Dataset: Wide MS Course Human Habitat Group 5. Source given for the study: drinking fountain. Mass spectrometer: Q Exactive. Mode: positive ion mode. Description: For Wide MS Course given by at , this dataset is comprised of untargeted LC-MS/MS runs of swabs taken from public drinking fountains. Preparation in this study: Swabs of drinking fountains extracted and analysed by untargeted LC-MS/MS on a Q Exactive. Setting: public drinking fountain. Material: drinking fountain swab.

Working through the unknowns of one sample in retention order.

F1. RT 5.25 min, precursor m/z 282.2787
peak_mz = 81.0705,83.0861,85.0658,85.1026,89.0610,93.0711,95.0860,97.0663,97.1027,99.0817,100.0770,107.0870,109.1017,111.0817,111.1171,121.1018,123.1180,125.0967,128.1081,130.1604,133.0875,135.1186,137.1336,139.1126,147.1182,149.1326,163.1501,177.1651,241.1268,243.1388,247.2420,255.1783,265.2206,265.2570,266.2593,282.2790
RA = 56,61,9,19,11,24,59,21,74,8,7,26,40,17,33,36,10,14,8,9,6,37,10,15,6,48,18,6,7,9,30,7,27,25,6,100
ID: Composition C18H36NO+; not identified further. Likely class: Fatty Acyls. (p = 1.00).
Peak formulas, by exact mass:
81.0705 C6H9+
83.0861 C6H11+
85.0658 C5H9O+
93.0711 C7H9+
95.0860 C7H11+
99.0817 C6H11O+
109.1017 C8H13+
111.0817 C7H11O+
111.1171 C8H15+
121.1018 C9H13+
123.1180 C9H15+
125.0967 C8H13O+
128.1081 C7H14NO+
137.1336 C10H17+
139.1126 C9H15O+
147.1182 C11H15+
149.1326 C11H17+
247.2420 C18H31+
282.2790 precursor

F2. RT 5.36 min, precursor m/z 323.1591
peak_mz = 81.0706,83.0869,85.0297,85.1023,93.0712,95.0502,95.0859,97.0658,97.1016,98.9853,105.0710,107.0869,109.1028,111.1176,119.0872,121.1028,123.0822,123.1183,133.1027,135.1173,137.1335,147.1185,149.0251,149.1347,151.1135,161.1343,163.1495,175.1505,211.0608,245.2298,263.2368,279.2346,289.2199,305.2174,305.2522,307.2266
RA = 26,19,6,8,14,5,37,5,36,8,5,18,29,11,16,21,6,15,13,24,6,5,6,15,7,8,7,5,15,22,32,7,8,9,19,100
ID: Small ions: 137.1335 C10H17+, 135.1173 C10H15+, 111.1176 C8H15+, 97.1016 C7H13+, 95.0859 C7H11+, 95.0502 C6H7O+, 81.0706 C6H9+. No formula scored well. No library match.

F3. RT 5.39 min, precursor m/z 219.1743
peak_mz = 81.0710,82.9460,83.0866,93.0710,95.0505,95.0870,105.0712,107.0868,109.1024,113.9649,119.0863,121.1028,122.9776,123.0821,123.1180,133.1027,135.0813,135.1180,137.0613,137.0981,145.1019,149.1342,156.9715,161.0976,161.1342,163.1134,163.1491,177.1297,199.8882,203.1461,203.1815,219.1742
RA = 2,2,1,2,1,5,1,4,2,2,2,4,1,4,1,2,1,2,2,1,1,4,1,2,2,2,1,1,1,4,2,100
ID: Composition C15H23O+; not identified further.

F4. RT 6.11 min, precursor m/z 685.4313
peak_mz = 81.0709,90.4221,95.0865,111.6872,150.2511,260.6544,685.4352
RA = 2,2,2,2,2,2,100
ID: Tentative composition C42H63NaO4P+. This ion alone may not settle the call.

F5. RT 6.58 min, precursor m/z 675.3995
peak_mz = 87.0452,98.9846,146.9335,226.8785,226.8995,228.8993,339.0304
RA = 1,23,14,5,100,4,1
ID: Candidate ion formulas, none certain: C33H65KO9P+ (78% of fragment height). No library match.

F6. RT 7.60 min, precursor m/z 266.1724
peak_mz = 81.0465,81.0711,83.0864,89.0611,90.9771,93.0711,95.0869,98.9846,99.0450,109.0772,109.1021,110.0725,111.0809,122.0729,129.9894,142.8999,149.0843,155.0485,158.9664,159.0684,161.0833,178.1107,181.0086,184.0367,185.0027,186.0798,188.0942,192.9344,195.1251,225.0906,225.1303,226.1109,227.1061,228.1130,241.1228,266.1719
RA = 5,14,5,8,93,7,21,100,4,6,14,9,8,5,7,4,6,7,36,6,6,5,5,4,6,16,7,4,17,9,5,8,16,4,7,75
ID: Small ions: 111.0809 C7H11O+, 109.1021 C8H13+. No formula scored well. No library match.
